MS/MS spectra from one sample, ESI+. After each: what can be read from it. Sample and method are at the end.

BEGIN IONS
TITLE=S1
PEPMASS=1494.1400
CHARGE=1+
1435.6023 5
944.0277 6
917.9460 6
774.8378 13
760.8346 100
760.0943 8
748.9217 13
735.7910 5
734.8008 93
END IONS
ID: Ion formula probably C80H164N2NaO16P2+. This ion alone may not settle the call. Some main peaks are unassigned, so the spectrum may be mixed. Observed at 55.9 min.

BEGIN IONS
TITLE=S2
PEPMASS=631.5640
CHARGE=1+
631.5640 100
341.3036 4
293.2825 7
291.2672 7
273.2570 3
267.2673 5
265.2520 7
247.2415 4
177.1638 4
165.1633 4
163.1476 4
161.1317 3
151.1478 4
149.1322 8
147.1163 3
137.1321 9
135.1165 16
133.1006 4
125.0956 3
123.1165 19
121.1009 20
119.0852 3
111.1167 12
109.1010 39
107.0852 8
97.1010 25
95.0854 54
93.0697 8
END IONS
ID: Ion formula probably C41H75O4+. Observed at 55.4 min.
Assigned peaks: 93.0697 = C7H9+ | 95.0854 = C7H11+ | 97.1010 = C7H13+ | 107.0852 = C8H11+ | 109.1010 = C8H13+ | 111.1167 = C8H15+ | 119.0852 = C9H11+ | 121.1009 = C9H13+ | 123.1165 = C9H15+ | 125.0956 = C8H13O+ | 133.1006 = C10H13+ | 135.1165 = C10H15+ | 137.1321 = C10H17+ | 147.1163 = C11H15+ | 149.1322 = C11H17+ | 151.1478 = C11H19+ | 161.1317 = C12H17+ | 163.1476 = C12H19+ | 165.1633 = C12H21+ | 177.1638 = C13H21+ | 247.2415 = C18H31+ | 265.2520 = C18H33O+ | 267.2673 = C18H35O+ | 273.2570 = C20H33+ | 291.2672 = C20H35O+ | 293.2825 = C20H37O+ | 341.3036 = C21H41O3+ | 631.5640 = C41H75O4+ precursor

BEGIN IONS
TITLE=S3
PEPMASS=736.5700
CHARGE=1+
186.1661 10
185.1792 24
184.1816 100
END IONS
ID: Ion formula probably C43H78NO8+. This scan alone may not settle the call. Observed at 56.0 min.

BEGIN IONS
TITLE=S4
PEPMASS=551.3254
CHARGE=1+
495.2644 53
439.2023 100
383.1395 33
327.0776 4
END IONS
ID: [M+H]+ of C34H47O4P; a weak lead is bis(2,4-ditert-butylphenyl) phenyl phosphate, CC(C)(C)c1ccc(OP(=O)(Oc2ccccc2)Oc2ccc(C(C)(C)C)cc2C(C)(C)C)c(C(C)(C)C)c1 or something close to it. Likely class: Organic phosphoric acids and derivatives. Observed at 55.1 min.
Assigned peaks: 327.0776 = C18H16O4P+ | 383.1395 = C22H24O4P+ (C12H24 lost) | 439.2023 = C26H32O4P+ (C8H16 lost) | 495.2644 = C30H40O4P+ (C4H8 lost)
Structure candidates for C34H47O4P [M+H]+, most likely first: bis(2,4-ditert-butylphenyl) phenyl phosphate, CC(C)(C)c1ccc(OP(=O)(Oc2ccccc2)Oc2ccc(C(C)(C)C)cc2C(C)(C)C)c(C(C)(C)C)c1, p=34% | something else, p=66%

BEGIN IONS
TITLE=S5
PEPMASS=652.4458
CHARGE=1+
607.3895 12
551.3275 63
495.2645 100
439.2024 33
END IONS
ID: Neutral losses: C2H7N to 607.3895. Ranked ion formulas (unconfirmed): C40H63NO4P+ 0.08. Observed at 55.1 min.

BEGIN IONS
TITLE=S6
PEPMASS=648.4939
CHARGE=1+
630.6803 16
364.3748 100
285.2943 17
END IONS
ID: Composition C35H71NO7P+; not identified further. This scan alone may not settle the call. Observed at 55.3 min.

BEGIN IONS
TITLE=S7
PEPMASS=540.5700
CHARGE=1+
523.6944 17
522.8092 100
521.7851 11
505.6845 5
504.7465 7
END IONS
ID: Ion formula probably C35H74NO2+. Observed at 55.1 min.

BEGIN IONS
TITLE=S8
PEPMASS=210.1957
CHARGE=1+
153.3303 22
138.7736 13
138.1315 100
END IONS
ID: Composition C12H24N3+; not identified further. This scan alone may not settle the call. Some main peaks are unassigned, so the spectrum may be mixed. Observed at 55.8 min.

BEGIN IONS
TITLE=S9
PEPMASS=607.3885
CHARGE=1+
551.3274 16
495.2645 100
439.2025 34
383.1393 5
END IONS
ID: C38H56O4P+; most likely C38H55O4P as [M+H]+. No structure assigned. Likely class: Organic phosphoric acids and derivatives. Observed at 56.0 min.
Assigned peaks: 383.1393 = C22H24O4P+ | 439.2025 = C26H32O4P+ (C12H24 lost) | 495.2645 = C30H40O4P+ (C8H16 lost) | 551.3274 = C34H48O4P+ (C4H8 lost)
Structure candidates for C38H55O4P [M+H]+, most likely first: CC(C)(C)c1ccc(OP(=O)(Oc2ccc(C(C)(C)C)cc2C(C)(C)C)Oc2ccc(C(C)(C)C)cc2C(C)(C)C)cc1 (in silico), p=16% | (2-tert-butylphenyl) bis(2,4-ditert-butylphenyl) phosphate, CC(C)(C)c1ccc(OP(=O)(Oc2ccccc2C(C)(C)C)Oc2ccc(C(C)(C)C)cc2C(C)(C)C)c(C(C)(C)C)c1, p=4% | something else, p=80%

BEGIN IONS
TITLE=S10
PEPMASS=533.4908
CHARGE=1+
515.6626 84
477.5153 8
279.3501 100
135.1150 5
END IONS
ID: Composition C35H65O3+; not identified further. This scan alone may not settle the call. Some main peaks are unassigned, so the spectrum may be mixed. Observed at 55.8 min.

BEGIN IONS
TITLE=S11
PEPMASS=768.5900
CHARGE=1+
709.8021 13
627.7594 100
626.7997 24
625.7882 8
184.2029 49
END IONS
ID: Ion formula probably C44H83NO7P+. This scan alone may not settle the call. Some main peaks are unassigned, so the spectrum may be mixed. Observed at 55.5 min.

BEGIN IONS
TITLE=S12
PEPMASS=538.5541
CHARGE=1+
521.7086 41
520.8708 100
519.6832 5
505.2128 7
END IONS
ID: Ion formula probably C35H72NO2+. Observed at 55.3 min.

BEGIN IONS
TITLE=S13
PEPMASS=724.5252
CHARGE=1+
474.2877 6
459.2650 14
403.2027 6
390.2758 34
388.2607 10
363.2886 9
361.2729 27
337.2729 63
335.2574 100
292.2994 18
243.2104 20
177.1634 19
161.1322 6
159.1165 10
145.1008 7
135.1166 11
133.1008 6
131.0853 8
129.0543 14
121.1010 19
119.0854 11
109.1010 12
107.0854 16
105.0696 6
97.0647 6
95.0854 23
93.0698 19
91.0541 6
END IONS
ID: C41H75NO7P+; most likely C41H74NO7P as [M+H]+. No structure assigned. Likely class: Glycerophospholipids. Observed at 55.5 min.
Assigned peaks: 91.0541 = C7H7+ | 93.0698 = C7H9+ | 95.0854 = C7H11+ | 97.0647 = C6H9O+ | 105.0696 = C8H9+ | 107.0854 = C8H11+ | 109.1010 = C8H13+ | 119.0854 = C9H11+ | 121.1010 = C9H13+ | 129.0543 = C6H9O3+ | 131.0853 = C10H11+ | 133.1008 = C10H13+ | 135.1166 = C10H15+ | 145.1008 = C11H13+ | 159.1165 = C12H15+ | 161.1322 = C12H17+ | 177.1634 = C13H21+ | 243.2104 = C18H27+ | 292.2994 = C20H38N+ | 335.2574 = C21H35O3+ | 337.2729 = C21H37O3+ | 361.2729 = C23H37O3+ | 363.2886 = C23H39O3+

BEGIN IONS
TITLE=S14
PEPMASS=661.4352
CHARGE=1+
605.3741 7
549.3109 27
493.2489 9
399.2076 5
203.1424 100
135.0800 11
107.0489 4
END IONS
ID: Ion formula probably C42H62O4P+. Observed at 55.2 min.
Assigned peaks: 107.0489 = C7H7O+ | 135.0800 = C9H11O+ | 203.1424 = C14H19O+ | 399.2076 = C24H32O3P+ | 493.2489 = C30H38O4P+ (C12H24 lost) | 549.3109 = C34H46O4P+ (C8H16 lost) | 605.3741 = C38H54O4P+ (C4H8 lost)
Structure candidates for C42H61O4P [M+H]+, most likely first: Cc1cc(CCCOp2oc3c(C(C)(C)C)cc(C(C)(C)C)cc3c3cc(C(C)(C)C)cc(C(C)(C)C)c3o2)cc(C(C)(C)C)c1O, p=43% | something else, p=57%

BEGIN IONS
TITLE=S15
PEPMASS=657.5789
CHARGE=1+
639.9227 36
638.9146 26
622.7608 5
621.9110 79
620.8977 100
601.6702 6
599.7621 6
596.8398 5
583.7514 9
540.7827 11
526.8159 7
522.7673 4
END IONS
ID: Ion formula probably C43H77O4+. This scan alone may not settle the call. Some main peaks are unassigned, so the spectrum may be mixed. Observed at 55.3 min.

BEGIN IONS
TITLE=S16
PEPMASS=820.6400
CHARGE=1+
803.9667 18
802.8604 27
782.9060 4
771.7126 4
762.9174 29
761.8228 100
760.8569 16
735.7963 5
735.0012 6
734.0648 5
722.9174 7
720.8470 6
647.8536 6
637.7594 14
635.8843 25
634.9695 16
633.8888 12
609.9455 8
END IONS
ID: Ion formula probably C45H91NO9P+. This scan alone may not settle the call. Some main peaks are unassigned, so the spectrum may be mixed. Observed at 56.0 min.

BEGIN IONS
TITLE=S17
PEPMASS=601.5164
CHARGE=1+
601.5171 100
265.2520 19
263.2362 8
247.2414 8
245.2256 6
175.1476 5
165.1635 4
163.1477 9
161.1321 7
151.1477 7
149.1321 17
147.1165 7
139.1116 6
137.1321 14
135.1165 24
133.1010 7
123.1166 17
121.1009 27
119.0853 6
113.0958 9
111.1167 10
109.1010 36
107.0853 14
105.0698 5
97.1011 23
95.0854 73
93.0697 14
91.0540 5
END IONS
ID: C39H69O4+; most likely C39H70O5 as [M+H-H2O]+. No structure assigned. Observed at 55.1 min.
Assigned peaks: 91.0540 = C7H7+ | 93.0697 = C7H9+ | 95.0854 = C7H11+ | 97.1011 = C7H13+ | 105.0698 = C8H9+ | 107.0853 = C8H11+ | 109.1010 = C8H13+ | 111.1167 = C8H15+ | 113.0958 = C7H13O+ | 119.0853 = C9H11+ | 121.1009 = C9H13+ | 123.1166 = C9H15+ | 133.1010 = C10H13+ | 135.1165 = C10H15+ | 137.1321 = C10H17+ | 139.1116 = C9H15O+ | 147.1165 = C11H15+ | 149.1321 = C11H17+ | 151.1477 = C11H19+ | 161.1321 = C12H17+ | 163.1477 = C12H19+ | 165.1635 = C12H21+ | 175.1476 = C13H19+ | 245.2256 = C18H29+ | 247.2414 = C18H31+ | 263.2362 = C18H31O+ | 265.2520 = C18H33O+ | 601.5171 = C39H69O4+ precursor

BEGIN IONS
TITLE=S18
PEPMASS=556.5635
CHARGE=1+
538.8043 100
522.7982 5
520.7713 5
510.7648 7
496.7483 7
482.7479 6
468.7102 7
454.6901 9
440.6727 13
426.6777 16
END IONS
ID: Ion formula probably C35H74NO3+. This scan alone may not settle the call. Some main peaks are unassigned, so the spectrum may be mixed. Observed at 55.2 min.

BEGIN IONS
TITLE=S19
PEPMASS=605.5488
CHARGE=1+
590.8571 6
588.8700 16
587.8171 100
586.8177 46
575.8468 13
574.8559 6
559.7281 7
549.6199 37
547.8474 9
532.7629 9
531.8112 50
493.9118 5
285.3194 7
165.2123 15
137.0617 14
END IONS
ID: Composition C39H73O4+; not identified further. This scan alone may not settle the call. Observed at 55.7 min.

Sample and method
Species: Homo sapiens
Instrument: LTQ Orbitrap Velos
Time: 12 h
Material: primary human airway epithelial cells
Treatment: icMERS-CoV infection
Method: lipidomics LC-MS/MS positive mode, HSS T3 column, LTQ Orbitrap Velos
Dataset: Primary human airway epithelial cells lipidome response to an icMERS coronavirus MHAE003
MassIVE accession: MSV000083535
